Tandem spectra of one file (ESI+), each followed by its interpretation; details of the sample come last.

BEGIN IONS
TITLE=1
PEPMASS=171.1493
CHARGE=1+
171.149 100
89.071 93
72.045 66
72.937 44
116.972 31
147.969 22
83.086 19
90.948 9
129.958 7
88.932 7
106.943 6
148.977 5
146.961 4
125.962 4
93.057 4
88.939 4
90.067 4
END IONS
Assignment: [M+H]+ of C9H18N2O; best candidate, uncertain: 3-Cyclohexyl-1,1-dimethylurea, CN(C)C(=O)NC1CCCCC1. RT = 9.5 min.
Peak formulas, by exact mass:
- 72.045: C3H6NO+ (loss of C6H13N)
- 83.086: C6H11+ (loss of C3H8N2O)
- 89.071: C3H9N2O+ (loss of C6H10)
- 171.149: C9H19N2O+ (precursor)
Candidates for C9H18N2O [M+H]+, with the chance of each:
- 3-Cyclohexyl-1,1-dimethylurea, CN(C)C(=O)NC1CCCCC1 (0.58)
- something else (0.42)

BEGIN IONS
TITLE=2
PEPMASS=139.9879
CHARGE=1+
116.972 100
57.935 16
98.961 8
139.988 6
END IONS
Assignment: Reads as inorganic or metal-containing ion. RT = 9.5 min

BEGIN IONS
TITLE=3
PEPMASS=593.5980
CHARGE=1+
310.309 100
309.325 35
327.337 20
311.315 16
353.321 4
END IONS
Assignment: Tentative composition C38H77N2O2+. The call may need more than this one scan. RT = 9.7 min.
Peak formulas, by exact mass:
- 310.309: C20H40NO+
- 327.337: C20H43N2O+
Candidates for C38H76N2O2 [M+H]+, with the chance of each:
- CCCCCCCCCCCCCCCCCC(=O)NCCNC(=O)CCCCCCCCCCCCCCCCC (0.45)
- N-(2-aminoethyl)-N-octadecanoyloctadecanamide, CCCCCCCCCCCCCCCCCC(=O)N(CCN)C(=O)CCCCCCCCCCCCCCCCC (0.03)
- something else (0.52)

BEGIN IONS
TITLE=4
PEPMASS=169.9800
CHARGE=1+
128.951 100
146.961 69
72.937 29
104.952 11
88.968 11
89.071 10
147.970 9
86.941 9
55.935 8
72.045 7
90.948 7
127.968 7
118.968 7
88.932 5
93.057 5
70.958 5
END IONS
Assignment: Reads as inorganic or metal-containing ion. RT = 9.7 min

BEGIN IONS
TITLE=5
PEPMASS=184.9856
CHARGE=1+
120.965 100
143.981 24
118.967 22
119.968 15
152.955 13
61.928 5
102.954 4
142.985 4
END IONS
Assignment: Reads as inorganic or metal-containing ion. RT = 9.8 min

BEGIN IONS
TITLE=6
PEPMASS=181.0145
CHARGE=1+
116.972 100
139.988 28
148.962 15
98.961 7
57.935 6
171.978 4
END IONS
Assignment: Reads as inorganic or metal-containing ion. RT = 9.8 min

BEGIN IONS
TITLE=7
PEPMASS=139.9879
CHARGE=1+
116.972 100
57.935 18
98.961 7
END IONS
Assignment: Reads as inorganic or metal-containing ion. RT = 10.0 min

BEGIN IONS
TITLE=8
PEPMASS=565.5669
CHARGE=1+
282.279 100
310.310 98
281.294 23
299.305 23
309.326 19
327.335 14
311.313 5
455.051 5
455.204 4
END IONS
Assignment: [M+H]+ of C36H72N2O2; probably N-[2-(hexadecanoylamino)ethyl]octadecanamide, CCCCCCCCCCCCCCCCCC(=O)NCCNC(=O)CCCCCCCCCCCCCCC or a near isomer. RT = 10.3 min.
Peak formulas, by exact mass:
- 281.294: C18H37N2+
- 282.279: C18H36NO+
- 299.305: C18H39N2O+
- 309.326: C20H41N2+
- 310.310: C20H40NO+
Candidates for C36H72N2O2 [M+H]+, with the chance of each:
- N-[2-(hexadecanoylamino)ethyl]octadecanamide, CCCCCCCCCCCCCCCCCC(=O)NCCNC(=O)CCCCCCCCCCCCCCC (0.73)
- something else (0.27)

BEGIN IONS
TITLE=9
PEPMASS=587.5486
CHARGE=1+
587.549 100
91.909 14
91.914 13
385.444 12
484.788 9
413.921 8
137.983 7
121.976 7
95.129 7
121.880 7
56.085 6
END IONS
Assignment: The ion is C36H72N2NaO2+. This ion alone may not settle the call. RT = 10.3 min

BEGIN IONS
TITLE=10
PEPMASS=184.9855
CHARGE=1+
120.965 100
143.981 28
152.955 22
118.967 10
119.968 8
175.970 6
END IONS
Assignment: Reads as inorganic or metal-containing ion. RT = 10.3 min

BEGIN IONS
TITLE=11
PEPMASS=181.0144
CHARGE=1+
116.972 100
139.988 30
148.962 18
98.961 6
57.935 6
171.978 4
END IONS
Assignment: Reads as inorganic or metal-containing ion. RT = 10.3 min

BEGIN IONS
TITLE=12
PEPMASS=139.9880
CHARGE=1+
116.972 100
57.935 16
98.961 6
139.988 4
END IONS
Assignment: Reads as inorganic or metal-containing ion. RT = 10.5 min

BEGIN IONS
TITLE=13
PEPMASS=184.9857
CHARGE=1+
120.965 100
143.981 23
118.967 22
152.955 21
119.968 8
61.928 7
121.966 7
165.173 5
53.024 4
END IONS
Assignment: Reads as inorganic or metal-containing ion. RT = 10.8 min

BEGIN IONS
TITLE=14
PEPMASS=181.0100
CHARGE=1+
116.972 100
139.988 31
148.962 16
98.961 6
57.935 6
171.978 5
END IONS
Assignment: Reads as inorganic or metal-containing ion. RT = 10.9 min

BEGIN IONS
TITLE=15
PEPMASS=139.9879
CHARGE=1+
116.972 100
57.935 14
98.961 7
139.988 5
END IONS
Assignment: Reads as inorganic or metal-containing ion. RT = 11.0 min

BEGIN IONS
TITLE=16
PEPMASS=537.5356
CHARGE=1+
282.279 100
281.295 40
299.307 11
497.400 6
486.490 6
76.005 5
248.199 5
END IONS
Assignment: Tentatively N-[2-(hexadecanoylamino)ethyl]hexadecanamide, CCCCCCCCCCCCCCCC(=O)NCCNC(=O)CCCCCCCCCCCCCCC or a related isomer (C34H68N2O2, [M+H]+). RT = 11.2 min.
Peak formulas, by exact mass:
- 281.295: C18H37N2+
- 282.279: C18H36NO+
- 299.307: C18H39N2O+
Candidates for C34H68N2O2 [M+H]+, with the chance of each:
- N-[2-(hexadecanoylamino)ethyl]hexadecanamide, CCCCCCCCCCCCCCCC(=O)NCCNC(=O)CCCCCCCCCCCCCCC (0.48)
- 2-hexyl-N-[2-(2-hexyldecanoylamino)ethyl]decanamide, CCCCCCCCC(CCCCCC)C(=O)NCCNC(=O)C(CCCCCC)CCCCCCCC (0.04)
- something else (0.48)

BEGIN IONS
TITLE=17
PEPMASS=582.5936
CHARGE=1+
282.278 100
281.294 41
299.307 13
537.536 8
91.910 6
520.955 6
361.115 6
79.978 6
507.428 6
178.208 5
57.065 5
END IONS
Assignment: Tentatively N-[2-(hexadecanoylamino)ethyl]octadecanamide, CCCCCCCCCCCCCCCCCC(=O)NCCNC(=O)CCCCCCCCCCCCCCC or a related isomer (C36H72N2O2, [M+NH4]+). RT = 11.3 min.
Peak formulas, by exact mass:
- 281.294: C18H37N2+
- 282.278: C18H36NO+
- 299.307: C18H39N2O+
- 537.536: C34H69N2O2+ (loss of C2H7N)
Candidates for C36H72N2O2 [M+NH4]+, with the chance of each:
- N-[2-(hexadecanoylamino)ethyl]octadecanamide, CCCCCCCCCCCCCCCCCC(=O)NCCNC(=O)CCCCCCCCCCCCCCC (0.63)
- something else (0.37)

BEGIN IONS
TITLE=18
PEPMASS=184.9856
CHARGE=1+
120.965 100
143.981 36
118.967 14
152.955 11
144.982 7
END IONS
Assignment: Reads as inorganic or metal-containing ion. RT = 11.3 min

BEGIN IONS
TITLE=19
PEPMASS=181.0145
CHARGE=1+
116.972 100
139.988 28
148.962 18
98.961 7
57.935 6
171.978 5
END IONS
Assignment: Reads as inorganic or metal-containing ion. RT = 11.4 min

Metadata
MS platform: Q Exactive
Study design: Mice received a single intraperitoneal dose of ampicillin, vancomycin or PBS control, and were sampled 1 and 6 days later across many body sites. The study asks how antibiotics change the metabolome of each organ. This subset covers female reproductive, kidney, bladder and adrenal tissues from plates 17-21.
Run type: blank
Method: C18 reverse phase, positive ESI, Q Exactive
Study: ABX 3D Mouse Plates 17-21
Accession: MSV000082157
